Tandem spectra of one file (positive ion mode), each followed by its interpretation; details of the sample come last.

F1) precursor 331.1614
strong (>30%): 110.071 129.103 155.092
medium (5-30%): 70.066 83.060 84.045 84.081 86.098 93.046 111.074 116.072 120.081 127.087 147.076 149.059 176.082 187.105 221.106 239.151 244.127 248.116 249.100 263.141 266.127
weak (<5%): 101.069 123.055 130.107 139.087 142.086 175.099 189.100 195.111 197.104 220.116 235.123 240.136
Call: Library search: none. No confident formula. By mass alone: 147.076 C5H11N2O3+, 116.072 C5H10NO2+, 86.098 C5H12N+, 84.081 C5H10N+, 84.045 C4H6NO+, 70.066 C4H8N+. Commonly read as 70.066 (proline immonium), though other structures fit. Eluted at 99 s.

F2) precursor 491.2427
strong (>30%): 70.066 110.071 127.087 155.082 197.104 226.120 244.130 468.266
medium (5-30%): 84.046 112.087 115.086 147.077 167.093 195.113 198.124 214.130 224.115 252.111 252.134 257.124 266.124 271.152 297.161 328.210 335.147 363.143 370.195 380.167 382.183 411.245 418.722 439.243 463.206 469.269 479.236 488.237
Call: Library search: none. No confident formula. By mass alone: 115.086 C5H11N2O+, 84.046 C4H6NO+, 70.066 C4H8N+. Commonly read as 70.066 (proline immonium), though other structures fit. Eluted at 99 s.

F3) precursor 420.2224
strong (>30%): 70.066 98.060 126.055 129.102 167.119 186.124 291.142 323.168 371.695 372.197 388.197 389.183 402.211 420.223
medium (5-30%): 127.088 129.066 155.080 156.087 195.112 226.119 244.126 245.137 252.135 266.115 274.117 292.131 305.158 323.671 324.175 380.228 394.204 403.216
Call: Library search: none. No confident formula. Neutral losses: H2O to 402.211, CH5N to 389.183, CH4O to 388.197. By mass alone: 70.066 C4H8N+. Commonly read as 70.066 (proline immonium), though other structures fit. Eluted at 100 s.

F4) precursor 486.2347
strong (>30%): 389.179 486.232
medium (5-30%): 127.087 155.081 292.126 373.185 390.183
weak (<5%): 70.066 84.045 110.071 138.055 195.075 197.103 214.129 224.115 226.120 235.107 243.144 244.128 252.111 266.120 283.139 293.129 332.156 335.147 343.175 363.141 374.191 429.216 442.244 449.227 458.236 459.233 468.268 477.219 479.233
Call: [M+Na]+ of C22H33N5O6; a weak lead is NCC(=O)N1CCCC1C(=O)N1CCCC1C(=O)N1CCCC1C(=O)N1CCCC1C(=O)O or something close to it. Class: Polypeptides. Eluted at 100 s.
Possible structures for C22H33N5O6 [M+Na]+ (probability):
- NCC(=O)N1CCCC1C(=O)N1CCCC1C(=O)N1CCCC1C(=O)N1CCCC1C(=O)O 0.58
- other 0.42
Assigned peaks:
- 70.066 = C4H8N+
- 84.045 = C4H6NO+
- 110.071 = C5H8N3+
- 127.087 = C6H11N2O+
- 442.244 = C21H33N5NaO4+ loss of CO2
- 458.236 = C21H33N5NaO5+ loss of CO
- 486.232 = C22H33N5NaO6+ (precursor)

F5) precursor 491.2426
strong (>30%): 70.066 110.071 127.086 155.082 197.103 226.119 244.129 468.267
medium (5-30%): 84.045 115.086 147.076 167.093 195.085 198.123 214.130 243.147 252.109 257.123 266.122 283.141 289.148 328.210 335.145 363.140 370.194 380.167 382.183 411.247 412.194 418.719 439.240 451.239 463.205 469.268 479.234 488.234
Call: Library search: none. No confident formula. By mass alone: 115.086 C5H11N2O+, 84.045 C4H6NO+, 70.066 C4H8N+. Commonly read as 84.045 (glutamate or glutamine fragment), 70.066 (proline immonium), though other structures fit. Eluted at 101 s.

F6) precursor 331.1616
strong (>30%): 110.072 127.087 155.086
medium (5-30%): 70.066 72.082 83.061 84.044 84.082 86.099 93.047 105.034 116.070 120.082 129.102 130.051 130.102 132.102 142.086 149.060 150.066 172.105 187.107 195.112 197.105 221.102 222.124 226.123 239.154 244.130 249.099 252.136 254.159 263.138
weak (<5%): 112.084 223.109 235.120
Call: Ion formula probably C13H23N4O6+. The call may need more than this one scan. Eluted at 102 s.
Assigned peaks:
- 70.066 = C4H8N+
- 72.082 = C4H10N+
- 83.061 = C4H7N2+
- 84.044 = C4H6NO+
- 84.082 = C5H10N+
- 105.034 = C7H5O+
- 110.072 = C5H8N3+
- 116.070 = C5H10NO2+
- 120.082 = C8H10N+
- 127.087 = C6H11N2O+
- 129.102 = C6H13N2O+
- 130.051 = C5H8NO3+
- 132.102 = C6H14NO2+ loss of C7H9N3O4
- 142.086 = C7H12NO2+ loss of C6H11N3O4
- 149.060 = C9H9O2+ loss of C4H14N4O4
- 150.066 = C7H8N3O+ loss of C6H15NO5
- 187.107 = C8H15N2O3+ loss of C5H8N2O3
- 195.112 = C10H15N2O2+ loss of C3H8N2O4
- 222.124 = C11H16N3O2+ loss of C2H7NO4
- 223.109 = C11H15N2O3+ loss of C2H8N2O3
- 244.130 = C10H18N3O4+ loss of C3H5NO2
- 249.099 = C11H13N4O3+ loss of C2H10O3
- 252.136 = C12H18N3O3+ loss of CH5NO3

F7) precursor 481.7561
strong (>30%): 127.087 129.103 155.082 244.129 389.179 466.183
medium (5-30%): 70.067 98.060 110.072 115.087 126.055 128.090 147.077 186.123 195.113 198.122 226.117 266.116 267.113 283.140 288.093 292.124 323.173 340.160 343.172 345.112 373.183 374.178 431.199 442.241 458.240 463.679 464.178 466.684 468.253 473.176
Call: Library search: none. No confident formula. By mass alone: 115.087 C5H11N2O+, 70.067 C4H8N+. Commonly read as 70.067 (proline immonium), though other structures fit. Eluted at 103 s.

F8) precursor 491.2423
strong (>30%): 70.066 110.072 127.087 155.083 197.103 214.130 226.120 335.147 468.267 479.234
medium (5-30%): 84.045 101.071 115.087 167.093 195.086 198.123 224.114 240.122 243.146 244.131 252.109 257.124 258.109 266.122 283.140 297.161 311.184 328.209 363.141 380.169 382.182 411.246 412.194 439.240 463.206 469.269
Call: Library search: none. No confident formula. By mass alone: 115.087 C5H11N2O+, 101.071 C4H9N2O+, 84.045 C4H6NO+, 70.066 C4H8N+. Commonly read as 70.066 (proline immonium), though other structures fit. Eluted at 104 s.

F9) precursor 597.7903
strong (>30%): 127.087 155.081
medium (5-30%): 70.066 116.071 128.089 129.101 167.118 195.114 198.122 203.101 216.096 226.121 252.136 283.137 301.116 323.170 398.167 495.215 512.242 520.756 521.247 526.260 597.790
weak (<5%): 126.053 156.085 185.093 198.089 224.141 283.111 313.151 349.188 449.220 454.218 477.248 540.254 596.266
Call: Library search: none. No confident formula. By mass alone: 116.071 C5H10NO2+, 70.066 C4H8N+. Eluted at 106 s.

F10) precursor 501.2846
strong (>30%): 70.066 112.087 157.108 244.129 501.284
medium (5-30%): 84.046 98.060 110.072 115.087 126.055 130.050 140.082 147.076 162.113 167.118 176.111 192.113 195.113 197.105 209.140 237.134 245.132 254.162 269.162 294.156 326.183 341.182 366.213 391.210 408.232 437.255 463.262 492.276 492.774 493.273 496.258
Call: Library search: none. No confident formula. By mass alone: 130.050 C5H8NO3+, 115.087 C5H11N2O+, 84.046 C4H6NO+, 70.066 C4H8N+. Commonly read as 70.066 (proline immonium), though other structures fit. Eluted at 107 s.

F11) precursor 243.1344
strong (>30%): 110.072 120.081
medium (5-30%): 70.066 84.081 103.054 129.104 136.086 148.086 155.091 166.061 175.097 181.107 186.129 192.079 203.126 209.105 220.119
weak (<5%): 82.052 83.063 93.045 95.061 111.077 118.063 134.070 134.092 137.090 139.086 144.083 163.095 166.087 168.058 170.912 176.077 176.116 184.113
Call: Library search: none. Formula candidates: C11H19N2O4+ 0.28. By mass alone: 129.104 C6H13N2O+, 84.081 C5H10N+, 70.066 C4H8N+. Eluted at 108 s.

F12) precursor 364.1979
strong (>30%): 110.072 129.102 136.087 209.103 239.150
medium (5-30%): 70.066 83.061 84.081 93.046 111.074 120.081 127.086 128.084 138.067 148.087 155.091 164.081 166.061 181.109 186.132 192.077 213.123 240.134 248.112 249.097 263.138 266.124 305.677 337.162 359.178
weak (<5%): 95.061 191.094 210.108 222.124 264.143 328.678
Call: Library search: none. No confident formula. By mass alone: 84.081 C5H10N+, 83.061 C4H7N2+, 70.066 C4H8N+. Commonly read as 70.066 (proline immonium), though other structures fit. Eluted at 109 s.

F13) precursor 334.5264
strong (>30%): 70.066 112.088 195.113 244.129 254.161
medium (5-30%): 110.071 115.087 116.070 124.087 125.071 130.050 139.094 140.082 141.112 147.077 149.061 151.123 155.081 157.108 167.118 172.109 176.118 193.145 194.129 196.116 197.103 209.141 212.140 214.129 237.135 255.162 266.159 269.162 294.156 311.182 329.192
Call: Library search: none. No confident formula. By mass alone: 116.070 C5H10NO2+, 115.087 C5H11N2O+, 70.066 C4H8N+. Commonly read as 70.066 (proline immonium), though other structures fit. Eluted at 109 s.

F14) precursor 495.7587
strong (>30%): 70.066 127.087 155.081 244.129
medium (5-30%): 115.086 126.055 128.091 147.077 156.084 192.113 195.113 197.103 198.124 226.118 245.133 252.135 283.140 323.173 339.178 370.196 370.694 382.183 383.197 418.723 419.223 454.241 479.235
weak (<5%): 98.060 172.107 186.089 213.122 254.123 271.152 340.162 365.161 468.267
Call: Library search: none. No confident formula. By mass alone: 115.086 C5H11N2O+, 70.066 C4H8N+. Commonly read as 70.066 (proline immonium), though other structures fit. Eluted at 110 s.

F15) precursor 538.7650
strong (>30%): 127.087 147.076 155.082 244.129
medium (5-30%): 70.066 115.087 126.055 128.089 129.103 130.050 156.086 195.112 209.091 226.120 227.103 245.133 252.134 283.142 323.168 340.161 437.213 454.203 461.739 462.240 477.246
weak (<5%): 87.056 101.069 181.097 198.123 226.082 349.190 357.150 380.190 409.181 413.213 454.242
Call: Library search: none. No confident formula. By mass alone: 115.087 C5H11N2O+, 70.066 C4H8N+. Commonly read as 70.066 (proline immonium), though other structures fit. Eluted at 111 s.

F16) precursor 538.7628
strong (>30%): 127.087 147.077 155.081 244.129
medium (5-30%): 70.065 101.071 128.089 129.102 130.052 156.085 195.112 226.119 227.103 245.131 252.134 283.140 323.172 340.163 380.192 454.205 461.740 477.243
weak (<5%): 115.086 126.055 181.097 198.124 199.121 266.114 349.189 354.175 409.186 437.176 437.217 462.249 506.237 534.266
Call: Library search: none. No confident formula. By mass alone: 101.071 C4H9N2O+, 70.065 C4H8N+. Eluted at 112 s.

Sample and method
Species: Homo sapiens
MS platform: maXis
Time: time point 7
Material: saliva
Extract: methanol
Study: SEED - Saliva Metabolomics
